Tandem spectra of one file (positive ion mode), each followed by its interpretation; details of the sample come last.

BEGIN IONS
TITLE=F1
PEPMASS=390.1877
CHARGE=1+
132.1020 100 C6H14NO2+
86.0966 85 C5H12N+
84.0446 70 C4H6NO+
241.0821 35 C10H13N2O5+
195.0765 32 C9H11N2O3+
102.0550 31 C4H8NO2+
231.0978 25 C9H15N2O5+
213.0872 25 C9H13N2O4+
167.0816 19 C8H11N2O2+
243.1342 18 C11H19N2O4+
129.0659 13 C5H9N2O2+
197.1285 13 C10H17N2O2+
259.0927 12 C10H15N2O6+
168.0656 6 C8H10NO3+
84.0809 6 C5H10N+
129.1023 6 C6H13N2O+
130.0501 5 C5H8NO3+
110.0714 4 C5H8N3+
354.1666 4 C16H24N3O6+ (loss of 2 H2O)
372.1767 3
130.1062 3
308.1599 2
87.0999 2
END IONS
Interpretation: [M+H]+ of C16H27N3O8; a weak lead is Glu-Glu-Leu, CC(C)CC(NC(=O)C(CCC(=O)O)NC(=O)C(N)CCC(=O)O)C(=O)O or something close to it. Estimated probability 0.52. tR 92 s.
Ranked candidates for C16H27N3O8 [M+H]+: Glu-Glu-Leu, CC(C)CC(NC(=O)C(CCC(=O)O)NC(=O)C(N)CCC(=O)O)C(=O)O, p=0.34; Glu-Glu-Ile, CCC(C)C(NC(=O)C(CCC(=O)O)NC(=O)C(N)CCC(=O)O)C(=O)O, p=0.10; other, p=0.56

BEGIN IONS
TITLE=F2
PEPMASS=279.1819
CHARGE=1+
180.1497 100 C10H18N3+ (loss of C4H5NO2)
208.1447 97 C11H18N3O+ (loss of C3H5NO)
149.0745 65
251.1870 55 C13H23N4O+ (loss of CO)
279.1821 36 C14H23N4O2+ precursor
95.0605 24 C5H7N2+
261.1270 23
102.0374 17
86.0966 17 C5H12N+
131.0636 15
166.0977 15 C8H12N3O+
132.0478 8
78.0375 6
163.1230 6 C10H15N2+
84.0811 5 C5H10N+
129.1024 5 C6H13N2O+
107.0605 3
136.0759 3
157.1334 3
84.0447 2
120.0811 2
END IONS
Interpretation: Ion formula probably C14H23N4O2+. Another ion of the same compound would help confirm this. Estimated probability 0.89. tR 93 s.

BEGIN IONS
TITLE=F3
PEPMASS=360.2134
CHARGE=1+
86.0966 100 C5H12N+
199.1806 44 C11H23N2O+
227.1756 15 C12H23N2O2+
247.1286 9 C10H19N2O5+
279.1824 2
84.0810 2
END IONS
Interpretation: C16H30N3O6+; most likely C16H29N3O6 as [M+H]+. No structure assigned. Estimated probability 0.99. tR 94 s.
Ranked candidates for C16H29N3O6 [M+H]+: Ile-Ile-Asp, CCC(C)C(N)C(=O)NC(C(=O)NC(CC(=O)O)C(=O)O)C(C)CC, p=0.11; Ile-Leu-Asp, CCC(C)C(N)C(=O)NC(CC(C)C)C(=O)NC(CC(=O)O)C(=O)O, p=0.09; Leu-Ile-Asp, CCC(C)C(NC(=O)C(N)CC(C)C)C(=O)NC(CC(=O)O)C(=O)O, p=0.08; Leu-Leu-Asp, CC(C)CC(N)C(=O)NC(CC(C)C)C(=O)NC(CC(=O)O)C(=O)O, p=0.06; other, p=0.66

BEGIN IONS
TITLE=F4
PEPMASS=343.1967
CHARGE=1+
200.1395 100 C9H18N3O2+
86.0966 60 C5H12N+
116.0708 27 C5H10NO2+
155.1178 22 C8H15N2O+
309.1447 19
183.1130 18 C9H15N2O2+
228.1344 18 C10H18N3O3+
229.1551 18 C11H21N2O3+
155.0818 17 C7H11N2O2+
173.0921 17 C7H13N2O3+
284.1386 14
129.1023 14 C6H13N2O+
141.1024 14 C7H13N2O+
178.0722 12
267.1344 12 C13H19N2O4+ (loss of C2H8N2O)
326.1694 9
212.1042 9
84.0810 8 C5H10N+
84.0447 5 C4H6NO+
163.0756 5 C10H11O2+
130.0653 5 C9H8N+
325.1878 5 C15H25N4O4+ (loss of H2O)
184.1087 5 C8H14N3O2+
87.0555 4 C3H7N2O+
105.0336 4 C7H5O+
187.1082 4
110.0714 3
98.0239 3
END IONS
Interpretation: C15H27N4O5+; most likely C15H26N4O5 as [M+H]+. No structure assigned. A better scan would help confirm this. Estimated probability 0.81. tR 94 s.
Ranked candidates for C15H26N4O5 [M+H]+: Asn-Ile-Pro, CCC(C)C(NC(=O)C(N)CC(N)=O)C(=O)N1CCCC1C(=O)O, p=0.08; Asn-Leu-Pro, CC(C)CC(NC(=O)C(N)CC(N)=O)C(=O)N1CCCC1C(=O)O, p=0.06; other, p=0.86

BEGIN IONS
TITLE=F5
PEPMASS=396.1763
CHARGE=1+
120.0809 100 C8H10N+
249.1237 43 C13H17N2O3+
136.0757 26 C8H10NO+
277.1188 26 C14H17N2O4+
86.0966 15 C5H12N+
102.0551 12 C4H8NO2+
231.0972 12 C9H15N2O5+
186.0914 12 C12H12NO+
249.1602 11 C14H21N2O2+
213.0871 10 C9H13N2O4+
187.1082 8 C8H15N2O3+
182.0814 5 C9H12NO3+
84.0446 5 C4H6NO+
215.1031 5 C9H15N2O4+
166.0871 4 C9H12NO2+
378.1657 4
169.0974 4
265.1194 4
185.0550 3
130.0501 3
165.0547 3
277.1546 3
297.1080 3
88.0395 2
283.1293 2
231.0613 2
204.1026 2
END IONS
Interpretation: [M+H]+ of C18H25N3O7; a weak lead is Phe-Glu-Thr, CC(O)C(NC(=O)C(CCC(=O)O)NC(=O)C(N)Cc1ccccc1)C(=O)O or something close to it. Estimated probability 0.52. tR 94 s.
Ranked candidates for C18H25N3O7 [M+H]+: Phe-Glu-Thr, CC(O)C(NC(=O)C(CCC(=O)O)NC(=O)C(N)Cc1ccccc1)C(=O)O, p=0.40; Glu-Phe-Thr, CC(O)C(NC(=O)C(Cc1ccccc1)NC(=O)C(N)CCC(=O)O)C(=O)O, p=0.20; other, p=0.40

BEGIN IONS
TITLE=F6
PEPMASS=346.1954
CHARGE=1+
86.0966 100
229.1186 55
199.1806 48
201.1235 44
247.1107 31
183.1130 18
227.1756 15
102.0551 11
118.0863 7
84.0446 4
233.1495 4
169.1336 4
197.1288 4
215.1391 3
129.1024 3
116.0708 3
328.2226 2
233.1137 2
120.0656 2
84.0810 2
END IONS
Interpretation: By mass alone: 118.0863 C5H12NO2+, 102.0551 C4H8NO2+, 86.0966 C5H12N+. No formula scored well. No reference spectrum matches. tR 95 s.

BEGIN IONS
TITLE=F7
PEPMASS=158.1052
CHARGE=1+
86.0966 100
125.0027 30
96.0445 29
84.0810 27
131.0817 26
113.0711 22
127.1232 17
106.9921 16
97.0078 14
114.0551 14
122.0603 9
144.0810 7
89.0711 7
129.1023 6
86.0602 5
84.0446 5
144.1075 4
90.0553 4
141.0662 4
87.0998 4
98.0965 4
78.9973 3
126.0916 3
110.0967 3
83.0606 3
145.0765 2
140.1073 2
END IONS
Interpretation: By mass alone: 131.0817 C5H11N2O2+, 129.1023 C6H13N2O+, 114.0551 C5H8NO2+, 113.0711 C5H9N2O+, 89.0711 C3H9N2O+, 86.0966 C5H12N+, 86.0602 C4H8NO+, 84.0810 C5H10N+. No formula scored well. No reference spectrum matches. tR 96 s.

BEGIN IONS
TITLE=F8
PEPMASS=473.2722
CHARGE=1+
186.1239 100 C8H16N3O2+
147.0766 65 C5H11N2O3+
260.1609 63 C11H22N3O4+
214.1189 58 C9H16N3O3+
86.0966 51 C5H12N+
129.1023 32 C6H13N2O+
327.2032 30 C15H27N4O4+
231.0980 25
130.0500 21 C5H8NO3+
245.1132 20 C10H17N2O5+
169.0973 15 C8H13N2O2+
141.1022 15 C7H13N2O+
127.0868 12 C6H11N2O+
84.0810 11 C5H10N+
243.1345 9
268.1656 6 C13H22N3O3+
84.0446 5 C4H6NO+
246.1168 4
215.1392 4 C10H19N2O3+
195.1497 4
398.2762 4
223.1443 4
101.0712 4
299.2079 4
310.1768 4
303.2030 3
143.1181 3
369.2127 3
END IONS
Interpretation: C20H37N6O7+; most likely C20H36N6O7 as [M+H]+. No structure assigned. Another ion of the same compound would help confirm this. Estimated probability 0.81. tR 96 s.

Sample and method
Source: Bacillus subtilis
MS platform: Q Exactive
Project: Bacillus-Fungus interaction IV
MassIVE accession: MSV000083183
